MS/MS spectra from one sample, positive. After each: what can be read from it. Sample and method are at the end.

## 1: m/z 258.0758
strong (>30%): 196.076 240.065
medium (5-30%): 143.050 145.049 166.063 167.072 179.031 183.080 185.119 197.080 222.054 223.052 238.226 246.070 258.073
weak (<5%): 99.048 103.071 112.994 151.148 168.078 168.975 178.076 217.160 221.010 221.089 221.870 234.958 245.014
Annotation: Losses from the precursor: H2O to 240.065, 2 H2O to 222.054. C14H12NO4+; most likely C14H11NO4 as [M+H]+. No structure assigned. RT = 177 s

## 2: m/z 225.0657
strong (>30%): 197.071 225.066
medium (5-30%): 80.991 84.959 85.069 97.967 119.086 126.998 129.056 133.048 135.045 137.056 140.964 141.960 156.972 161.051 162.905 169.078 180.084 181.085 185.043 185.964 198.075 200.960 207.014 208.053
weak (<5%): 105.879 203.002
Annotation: Losses from the precursor: CO to 197.071. Tentative composition C13H9N2O2+. Some main peaks are unassigned, so the spectrum may be mixed. RT = 182 s

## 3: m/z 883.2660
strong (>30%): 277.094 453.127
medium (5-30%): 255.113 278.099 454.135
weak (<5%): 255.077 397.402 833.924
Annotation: Tentatively NC(=O)N1c2ccccc2CC(OC2OC(C(=O)O)C(O)C(O)C2O)c2ccccc21 or a related isomer (C21H22N2O8, [2M+Na]+). This ion alone may not settle the call. RT = 191 s

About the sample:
Organism or sample type: Homo sapiens
Instrument: maXis 4G
Preparation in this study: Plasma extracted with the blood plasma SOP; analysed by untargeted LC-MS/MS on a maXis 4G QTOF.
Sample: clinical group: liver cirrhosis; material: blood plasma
Project: Nobel twin study blood plasma
Keywords: blood, serum, twins, NAFLD, Cirrhosis
MassIVE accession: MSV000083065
